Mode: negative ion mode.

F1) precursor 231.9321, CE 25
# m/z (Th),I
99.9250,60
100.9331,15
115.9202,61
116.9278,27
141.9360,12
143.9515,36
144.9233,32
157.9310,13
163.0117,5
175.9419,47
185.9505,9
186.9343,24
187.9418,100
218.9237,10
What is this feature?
Likely inorganic or metal-containing ion. Retention time: 523 s.

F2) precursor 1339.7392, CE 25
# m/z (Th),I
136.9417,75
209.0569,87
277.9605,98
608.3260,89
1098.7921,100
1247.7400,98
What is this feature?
Ion formula probably C62H112N2NaO27-. Another ion of the same compound would help confirm this. Retention time: 523 s.

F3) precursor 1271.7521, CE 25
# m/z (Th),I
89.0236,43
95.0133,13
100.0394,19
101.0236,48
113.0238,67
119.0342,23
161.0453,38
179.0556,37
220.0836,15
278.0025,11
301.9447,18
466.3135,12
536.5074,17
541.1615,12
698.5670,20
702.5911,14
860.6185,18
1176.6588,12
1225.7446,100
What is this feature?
Ion formula C61H111N2O25-; adduct and structure open. Retention time: 523 s.

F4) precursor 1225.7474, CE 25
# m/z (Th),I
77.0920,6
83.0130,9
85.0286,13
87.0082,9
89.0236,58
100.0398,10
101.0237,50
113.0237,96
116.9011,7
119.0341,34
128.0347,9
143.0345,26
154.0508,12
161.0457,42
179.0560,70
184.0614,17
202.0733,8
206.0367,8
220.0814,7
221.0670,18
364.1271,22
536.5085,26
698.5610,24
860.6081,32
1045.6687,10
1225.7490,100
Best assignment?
Ion formula C60H109N2O23-; adduct and structure open. Likely class: Sphingolipids. Retention time: 524 s.
Fragment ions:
87.0082 C3H3O3-
100.0398 C4H6NO2-
101.0237 C4H5O3-
143.0345 C6H7O4-
154.0508 C7H8NO3-
161.0457 C6H9O5-
179.0560 C6H11O6-
184.0614 C8H10NO4-
202.0733 C8H12NO5-
221.0670 C8H13O7-
364.1271 C29H16-•
1225.7490 C60H109N2O23- precursor

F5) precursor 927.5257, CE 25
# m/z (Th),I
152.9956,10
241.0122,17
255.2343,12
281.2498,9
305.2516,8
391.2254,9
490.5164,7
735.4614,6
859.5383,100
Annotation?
A weak lead: PI 36:3, C45H81O13P, [M-H+HCOONa]-. Another ion of the same compound would help confirm this. Retention time: 527 s.
Fragment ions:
255.2343 C16H31O2-
281.2498 C18H33O2-
391.2254 C17H37NaO6P-
859.5383 C45H80O13P- loss of CHNaO2

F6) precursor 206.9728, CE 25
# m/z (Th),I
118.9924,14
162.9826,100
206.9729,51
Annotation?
Likely inorganic or metal-containing ion. Retention time: 528 s.

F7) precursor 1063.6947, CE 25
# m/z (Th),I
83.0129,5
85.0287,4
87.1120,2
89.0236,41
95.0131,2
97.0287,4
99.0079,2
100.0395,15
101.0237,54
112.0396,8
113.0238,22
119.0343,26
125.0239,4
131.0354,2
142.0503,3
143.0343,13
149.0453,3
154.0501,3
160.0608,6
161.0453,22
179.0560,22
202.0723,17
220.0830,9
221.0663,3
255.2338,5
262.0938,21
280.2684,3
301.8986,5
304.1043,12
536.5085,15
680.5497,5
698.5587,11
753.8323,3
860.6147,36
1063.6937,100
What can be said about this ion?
Ion formula C54H99N2O18-; adduct and structure open. Retention time: 528 s.
Fragment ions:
113.0238 C5H5O3-
125.0239 C6H5O3-
131.0354 C5H7O4-
149.0453 C5H9O5-
161.0453 C6H9O5-
179.0560 C6H11O6-
202.0723 C8H12NO5-
220.0830 C8H14NO6-
255.2338 C16H31O2-
262.0938 C10H16NO7-
304.1043 C12H18NO8-
680.5497 C40H74NO7-
698.5587 C40H76NO8-
860.6147 C46H86NO13-
1063.6937 C54H99N2O18- precursor

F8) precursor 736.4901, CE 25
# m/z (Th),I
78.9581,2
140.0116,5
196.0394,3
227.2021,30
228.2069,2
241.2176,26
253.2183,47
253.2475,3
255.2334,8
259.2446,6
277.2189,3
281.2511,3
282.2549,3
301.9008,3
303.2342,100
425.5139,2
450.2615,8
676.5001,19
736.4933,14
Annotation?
Ion formula probably C39H72NNaO8P-. Another ion of the same compound would help confirm this. Retention time: 529 s.
Fragment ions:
227.2021 C14H27O2-
241.2176 C15H29O2-
253.2183 C16H29O2-
255.2334 C16H31O2-
259.2446 C19H31-
303.2342 C20H31O2-
450.2615 C19H42NNaO7P-
736.4933 C39H72NNaO8P- precursor

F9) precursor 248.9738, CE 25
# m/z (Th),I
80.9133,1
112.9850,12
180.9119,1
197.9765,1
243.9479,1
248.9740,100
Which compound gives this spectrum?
Likely inorganic or metal-containing ion. Retention time: 529 s.

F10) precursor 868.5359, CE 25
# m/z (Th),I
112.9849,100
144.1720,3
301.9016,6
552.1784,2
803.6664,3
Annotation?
Ion formula probably C44H80NNaO12P-. Another ion of the same compound would help confirm this. Retention time: 531 s.

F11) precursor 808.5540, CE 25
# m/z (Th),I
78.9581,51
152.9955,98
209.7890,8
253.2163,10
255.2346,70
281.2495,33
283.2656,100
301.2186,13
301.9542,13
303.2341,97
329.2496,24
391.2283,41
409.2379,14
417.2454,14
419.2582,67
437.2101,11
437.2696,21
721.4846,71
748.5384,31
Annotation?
Ion C45H79NO9P-, likely [M+HCOO]- of C44H78NO7P; structure open. This scan alone may not settle the call. The spectrum may be mixed. Retention time: 533 s.
Fragment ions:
152.9955 C3H6O5P-
255.2346 C16H31O2-
281.2495 C18H33O2-
283.2656 C18H35O2-
301.2186 C20H29O2-
303.2341 C20H31O2-
329.2496 C22H33O2-
391.2283 C26H31O3-
409.2379 C19H38O7P-
417.2454 C28H33O3-
419.2582 C21H40O6P-
437.2101 C23H34O6P-
437.2696 C21H42O7P-
721.4846 C41H70O8P- loss of C4H9NO

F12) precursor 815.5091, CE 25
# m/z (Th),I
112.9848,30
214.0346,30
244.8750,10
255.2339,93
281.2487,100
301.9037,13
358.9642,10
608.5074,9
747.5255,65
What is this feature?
Ion formula probably C41H77NaO12P-. Retention time: 534 s.
Fragment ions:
255.2339 C16H31O2-
281.2487 C18H33O2-

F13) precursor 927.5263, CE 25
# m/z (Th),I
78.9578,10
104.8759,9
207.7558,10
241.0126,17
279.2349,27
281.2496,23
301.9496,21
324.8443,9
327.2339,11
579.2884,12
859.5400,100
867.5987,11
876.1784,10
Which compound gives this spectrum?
Ion formula probably C46H81NaO15P-. Another ion of the same compound would help confirm this. Retention time: 535 s.

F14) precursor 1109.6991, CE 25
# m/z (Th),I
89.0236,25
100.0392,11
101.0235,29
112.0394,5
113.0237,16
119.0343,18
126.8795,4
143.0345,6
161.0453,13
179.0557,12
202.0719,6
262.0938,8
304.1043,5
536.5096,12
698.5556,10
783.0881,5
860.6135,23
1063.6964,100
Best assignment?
Ion formula probably C55H101N2O20-. Another ion of the same compound would help confirm this. Retention time: 537 s.

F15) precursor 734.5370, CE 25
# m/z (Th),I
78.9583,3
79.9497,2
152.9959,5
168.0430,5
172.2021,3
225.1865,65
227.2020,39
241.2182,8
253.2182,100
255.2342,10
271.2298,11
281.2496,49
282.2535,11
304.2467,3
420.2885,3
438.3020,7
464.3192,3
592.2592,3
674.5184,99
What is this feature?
Ion C39H77NO9P-, likely [M+HCOO]- of C38H76NO7P; structure open. Retention time: 538 s.
Fragment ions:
152.9959 C3H6O5P-
168.0430 C4H11NO4P-
225.1865 C14H25O2-
227.2020 C14H27O2-
241.2182 C15H29O2-
253.2182 C16H29O2-
255.2342 C16H31O2-
281.2496 C18H33O2-

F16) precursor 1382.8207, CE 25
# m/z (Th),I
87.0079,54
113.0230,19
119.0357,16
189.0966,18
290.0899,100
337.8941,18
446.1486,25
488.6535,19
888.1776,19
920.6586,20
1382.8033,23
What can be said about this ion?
[M-H]- of C67H121N3O26; a weak lead is GM2 d18:1/18:0, CCCCCCCCCCCCCC=CC(O)C(COC1OC(CO)C(OC2OC(CO)C(OC3OC(CO)C(O)C(O)C3NC(C)=O)C(OC3(C(=O)O)CC(O)C(NC(C)=O)C(C(O)C(O)CO)O3)C2O)C(O)C1O)NC(=O)CCCCCCCCCCCCCCCCC or something close to it. Retention time: 539 s.
Chance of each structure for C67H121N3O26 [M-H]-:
GM2 d18:1/18:0, CCCCCCCCCCCCCC=CC(O)C(COC1OC(CO)C(OC2OC(CO)C(OC3OC(CO)C(O)C(O)C3NC(C)=O)C(OC3(C(=O)O)CC(O)C(NC(C)=O)C(C(O)C(O)CO)O3)C2O)C(O)C1O)NC(=O)CCCCCCCCCCCCCCCCC 56%
something else 44%
Fragment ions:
113.0230 C3H3N3O2-•
119.0357 C4H7O4-
290.0899 C11H16NO8-
446.1486 C25H22N2O6-•

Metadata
Sample origin: Homo sapiens
Acquired on: ABI Sciex 6600 TripleTOF
Run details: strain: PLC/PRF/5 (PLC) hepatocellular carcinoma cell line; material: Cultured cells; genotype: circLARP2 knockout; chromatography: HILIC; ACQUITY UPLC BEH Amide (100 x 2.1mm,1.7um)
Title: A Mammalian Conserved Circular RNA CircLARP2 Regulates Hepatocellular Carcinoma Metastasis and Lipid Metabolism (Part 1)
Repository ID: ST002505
